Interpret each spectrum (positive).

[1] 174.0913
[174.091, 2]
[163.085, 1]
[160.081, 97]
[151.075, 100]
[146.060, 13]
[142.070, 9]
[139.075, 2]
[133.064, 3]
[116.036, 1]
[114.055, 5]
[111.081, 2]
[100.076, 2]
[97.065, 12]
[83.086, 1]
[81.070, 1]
Tentative composition C11H12NO+. Another ion of the same compound would help confirm this. Much of the strong signal is not assigned to this ion. Elutes at 179 s.

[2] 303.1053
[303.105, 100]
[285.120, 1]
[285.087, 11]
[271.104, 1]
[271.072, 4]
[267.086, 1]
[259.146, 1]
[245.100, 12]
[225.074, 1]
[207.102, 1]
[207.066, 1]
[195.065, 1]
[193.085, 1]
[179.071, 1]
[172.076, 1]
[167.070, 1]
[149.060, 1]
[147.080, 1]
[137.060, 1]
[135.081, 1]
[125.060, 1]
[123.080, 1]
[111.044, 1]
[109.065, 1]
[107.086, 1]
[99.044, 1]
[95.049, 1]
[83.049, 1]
Tentative composition C11H20NaO8+. This scan alone may not settle the call. Elutes at 210 s.

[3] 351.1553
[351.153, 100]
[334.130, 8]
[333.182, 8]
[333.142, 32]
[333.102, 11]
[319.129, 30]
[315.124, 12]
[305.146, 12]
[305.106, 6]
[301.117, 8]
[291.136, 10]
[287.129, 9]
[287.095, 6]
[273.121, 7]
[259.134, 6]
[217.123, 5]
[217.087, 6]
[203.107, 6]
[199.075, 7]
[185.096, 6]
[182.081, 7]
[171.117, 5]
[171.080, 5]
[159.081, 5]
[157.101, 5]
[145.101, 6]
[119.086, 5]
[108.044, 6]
Tentative composition C17H23N2O6+. Elutes at 226 s.
Assigned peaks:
  351.153 precursor
  319.129 C16H19N2O5+ (CH4O lost)
  273.121 C12H19NO6+•
  217.123 C14H17O2+
  217.087 C13H13O3+
  203.107 C13H15O2+
  199.075 C13H11O2+
  185.096 C13H13O+
  182.081 C9H12NO3+
  171.117 C13H15+
  171.080 C12H11O+
  159.081 C11H11O+
  157.101 C12H13+
  145.101 C11H13+
  119.086 C9H11+
  108.044 C6H6NO+

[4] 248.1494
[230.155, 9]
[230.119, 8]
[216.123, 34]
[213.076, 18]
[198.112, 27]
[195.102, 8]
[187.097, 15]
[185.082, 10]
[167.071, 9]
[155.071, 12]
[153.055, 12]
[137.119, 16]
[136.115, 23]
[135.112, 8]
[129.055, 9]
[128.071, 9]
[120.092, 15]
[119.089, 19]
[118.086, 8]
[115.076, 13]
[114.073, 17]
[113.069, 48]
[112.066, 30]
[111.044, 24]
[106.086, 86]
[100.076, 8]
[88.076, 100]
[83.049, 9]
Tentative composition C11H22NO5+. Elutes at 187 s.
Assigned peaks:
  216.123 C10H18NO4+ (CH4O lost)
  198.112 C10H16NO3+ (CH6O2 lost)
  195.102 C11H15O3+ (2 H2O + NH3 lost)
  187.097 C9H15O4+ (C2H7NO lost)
  185.082 C9H13O4+ (C2H9NO lost)
  167.071 C9H11O3+ (C2H11NO2 lost)
  155.071 C8H11O3+ (C3H11NO2 lost)
  153.055 C8H9O3+ (C3H13NO2 lost)
  129.055 C6H9O3+
  128.071 C6H10NO2+
  118.086 C5H12NO2+
  111.044 C6H7O2+
  106.086 C4H12NO2+
  100.076 C5H10NO+
  88.076 C4H10NO+
  83.049 C5H7O+

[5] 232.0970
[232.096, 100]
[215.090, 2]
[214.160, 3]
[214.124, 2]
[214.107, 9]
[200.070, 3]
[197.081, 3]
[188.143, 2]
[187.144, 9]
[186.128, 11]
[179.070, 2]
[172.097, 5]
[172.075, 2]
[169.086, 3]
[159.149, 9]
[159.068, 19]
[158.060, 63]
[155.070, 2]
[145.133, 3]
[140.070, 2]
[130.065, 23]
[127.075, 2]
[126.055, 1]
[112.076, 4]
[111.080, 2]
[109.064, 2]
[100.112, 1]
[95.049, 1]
Tentative composition C13H14NO3+. Elutes at 172 s.
Assigned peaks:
  232.096 precursor
  200.070 C12H10NO2+ (CH4O lost)
  159.068 C10H9NO+•
  158.060 C10H8NO+ (C3H6O2 lost)
  130.065 C9H8N+
  112.076 C6H10NO+

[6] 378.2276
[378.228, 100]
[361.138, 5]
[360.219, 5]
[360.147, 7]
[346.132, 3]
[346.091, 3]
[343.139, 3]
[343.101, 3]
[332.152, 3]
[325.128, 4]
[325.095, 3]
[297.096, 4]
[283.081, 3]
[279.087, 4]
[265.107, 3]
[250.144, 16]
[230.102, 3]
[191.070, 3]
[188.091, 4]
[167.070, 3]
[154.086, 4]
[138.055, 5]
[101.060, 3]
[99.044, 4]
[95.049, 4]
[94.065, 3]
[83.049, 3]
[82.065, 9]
Tentative composition C21H32NO5+. Elutes at 219 s.
Assigned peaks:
  378.228 precursor
  265.107 C14H17O5+
  250.144 C14H20NO3+
  230.102 C10H16NO5+
  191.070 C11H11O3+
  188.091 C8H14NO4+
  167.070 C9H11O3+
  154.086 C8H12NO2+
  138.055 C7H8NO2+
  101.060 C5H9O2+
  99.044 C5H7O2+
  95.049 C6H7O+
  94.065 C6H8N+
  83.049 C5H7O+
  82.065 C5H8N+

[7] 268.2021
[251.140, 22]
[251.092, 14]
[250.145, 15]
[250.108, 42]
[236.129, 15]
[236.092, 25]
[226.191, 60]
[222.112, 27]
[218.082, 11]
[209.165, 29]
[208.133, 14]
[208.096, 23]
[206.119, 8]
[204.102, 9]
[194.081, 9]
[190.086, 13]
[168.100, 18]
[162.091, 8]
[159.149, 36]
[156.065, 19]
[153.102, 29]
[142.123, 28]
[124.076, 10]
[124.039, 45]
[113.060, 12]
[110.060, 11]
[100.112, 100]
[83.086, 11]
Mass differences fit C2H2O to 226.191. By mass alone: 159.149 C8H19N2O+, 153.102 C8H13N2O+, 142.123 C8H16NO+, 124.076 C7H10NO+, 124.039 C6H6NO2+, 113.060 C6H9O2+, 110.060 C6H8NO+, 100.112 C6H14N+, 83.086 C6H11+. Elutes at 256 s.

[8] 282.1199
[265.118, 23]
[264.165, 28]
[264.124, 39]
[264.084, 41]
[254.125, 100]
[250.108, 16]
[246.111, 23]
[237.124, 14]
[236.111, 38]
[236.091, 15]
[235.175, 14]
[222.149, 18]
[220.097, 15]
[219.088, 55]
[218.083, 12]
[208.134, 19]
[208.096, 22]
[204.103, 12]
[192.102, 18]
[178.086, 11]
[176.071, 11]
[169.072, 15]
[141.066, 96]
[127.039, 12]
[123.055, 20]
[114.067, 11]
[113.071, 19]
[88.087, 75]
C11H16N5O4+; most likely C11H15N5O4 as [M+H]+. No structure assigned. Elutes at 164 s.
Assigned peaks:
  254.125 C10H16N5O3+ (CO lost)
  236.091 C10H12N4O3+•
  219.088 C10H11N4O2+ (CH5NO2 lost)
  169.072 C6H9N4O2+
  141.066 C6H9N2O2+
  127.039 C6H7O3+
  123.055 C6H7N2O+
  114.067 C4H8N3O+
  113.071 C5H9N2O+
  88.087 C3H10N3+

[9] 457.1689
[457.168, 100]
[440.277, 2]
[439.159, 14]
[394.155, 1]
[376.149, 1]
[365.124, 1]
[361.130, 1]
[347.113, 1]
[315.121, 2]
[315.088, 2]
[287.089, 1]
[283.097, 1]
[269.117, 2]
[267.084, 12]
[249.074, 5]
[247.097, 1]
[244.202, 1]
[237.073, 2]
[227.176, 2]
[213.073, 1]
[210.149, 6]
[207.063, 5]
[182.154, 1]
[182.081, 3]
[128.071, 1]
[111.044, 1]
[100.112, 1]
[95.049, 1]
Candidate ion formulas, none certain: C20H26N4NaO7+ 0.21. Mass differences fit H2O to 439.159. By mass alone: 128.071 C6H10NO2+, 111.044 C6H7O2+, 100.112 C6H14N+, 95.049 C6H7O+. Elutes at 254 s.

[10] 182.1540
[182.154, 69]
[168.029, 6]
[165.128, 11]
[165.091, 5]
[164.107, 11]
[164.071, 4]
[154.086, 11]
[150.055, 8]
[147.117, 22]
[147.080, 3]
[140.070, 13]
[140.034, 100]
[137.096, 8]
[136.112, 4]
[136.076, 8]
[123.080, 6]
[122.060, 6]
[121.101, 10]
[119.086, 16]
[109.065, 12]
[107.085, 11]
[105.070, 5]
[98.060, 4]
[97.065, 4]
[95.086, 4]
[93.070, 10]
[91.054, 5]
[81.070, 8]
Composition C11H20NO+; not identified further. May be an in-source fragment. Elutes at 213 s.

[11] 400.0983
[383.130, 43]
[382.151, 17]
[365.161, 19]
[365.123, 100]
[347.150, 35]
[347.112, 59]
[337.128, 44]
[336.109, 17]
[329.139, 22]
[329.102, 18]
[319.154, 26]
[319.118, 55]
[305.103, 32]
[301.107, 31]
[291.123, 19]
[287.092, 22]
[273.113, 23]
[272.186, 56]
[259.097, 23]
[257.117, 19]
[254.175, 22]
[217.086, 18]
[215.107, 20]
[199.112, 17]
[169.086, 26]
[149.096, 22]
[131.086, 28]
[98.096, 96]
By mass alone: 169.086 C9H13O3+, 149.096 C10H13O+, 131.086 C10H11+, 98.096 C6H12N+. Elutes at 240 s.

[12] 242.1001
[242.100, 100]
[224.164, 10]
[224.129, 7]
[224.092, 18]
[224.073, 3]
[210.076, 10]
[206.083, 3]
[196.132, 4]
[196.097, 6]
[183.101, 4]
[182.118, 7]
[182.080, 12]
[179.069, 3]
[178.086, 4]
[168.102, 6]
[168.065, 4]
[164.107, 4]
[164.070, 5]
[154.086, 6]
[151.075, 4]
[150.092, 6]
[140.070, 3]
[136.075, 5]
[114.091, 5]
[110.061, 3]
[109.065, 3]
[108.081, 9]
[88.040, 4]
Tentative composition C9H17NNaO5+. Another ion of the same compound would help confirm this. Elutes at 175 s.

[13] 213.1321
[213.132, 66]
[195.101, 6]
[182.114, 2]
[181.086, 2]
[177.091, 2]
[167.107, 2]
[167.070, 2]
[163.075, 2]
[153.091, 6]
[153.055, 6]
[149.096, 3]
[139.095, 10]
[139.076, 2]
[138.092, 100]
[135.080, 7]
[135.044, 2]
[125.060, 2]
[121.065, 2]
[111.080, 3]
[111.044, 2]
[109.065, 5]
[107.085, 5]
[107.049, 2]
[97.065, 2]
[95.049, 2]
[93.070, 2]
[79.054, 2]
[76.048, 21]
By mass alone: 107.085 C8H11+. Elutes at 268 s.

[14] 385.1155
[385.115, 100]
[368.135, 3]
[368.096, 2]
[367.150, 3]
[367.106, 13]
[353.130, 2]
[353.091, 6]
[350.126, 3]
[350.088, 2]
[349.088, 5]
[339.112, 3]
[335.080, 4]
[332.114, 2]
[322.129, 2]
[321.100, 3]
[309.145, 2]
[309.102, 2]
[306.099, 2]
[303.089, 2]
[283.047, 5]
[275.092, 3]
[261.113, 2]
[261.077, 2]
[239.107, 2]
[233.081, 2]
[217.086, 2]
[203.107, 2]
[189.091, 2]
Mass differences fit H2O to 367.106, CH2O2 + H2O to 321.100. Elutes at 172 s.

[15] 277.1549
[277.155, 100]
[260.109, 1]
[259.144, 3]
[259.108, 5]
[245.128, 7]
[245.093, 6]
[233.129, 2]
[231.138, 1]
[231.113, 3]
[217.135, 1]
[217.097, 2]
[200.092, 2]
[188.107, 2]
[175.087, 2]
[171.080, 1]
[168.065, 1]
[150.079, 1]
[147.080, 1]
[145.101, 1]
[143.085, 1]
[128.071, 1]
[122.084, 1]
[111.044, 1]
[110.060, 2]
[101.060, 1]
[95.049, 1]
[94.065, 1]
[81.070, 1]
Tentative composition C15H21N2O3+. Elutes at 216 s.
Assigned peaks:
  277.155 precursor
  259.144 C15H19N2O2+ (H2O lost)
  245.128 C14H17N2O2+ (CH4O lost)
  233.129 C13H17N2O2+ (C2H4O lost)
  231.113 C13H15N2O2+ (C2H6O lost)
  217.097 C12H13N2O2+ (C3H8O lost)
  188.107 C12H14NO+ (C3H7NO2 lost)
  175.087 C10H11N2O+
  171.080 C12H11O+
  168.065 C8H10NO3+
  150.079 C8H10N2O+•
  147.080 C10H11O+
  145.101 C11H13+
  143.085 C11H11+
  128.071 C6H10NO2+
  122.084 C7H10N2+•
  111.044 C6H7O2+
  110.060 C6H8NO+
  101.060 C5H9O2+
  95.049 C6H7O+
  94.065 C6H8N+
  81.070 C6H9+

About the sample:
Source given for the study: environmental samples
MS platform: Q Exactive
Setting: dark incubation experiment
Extract: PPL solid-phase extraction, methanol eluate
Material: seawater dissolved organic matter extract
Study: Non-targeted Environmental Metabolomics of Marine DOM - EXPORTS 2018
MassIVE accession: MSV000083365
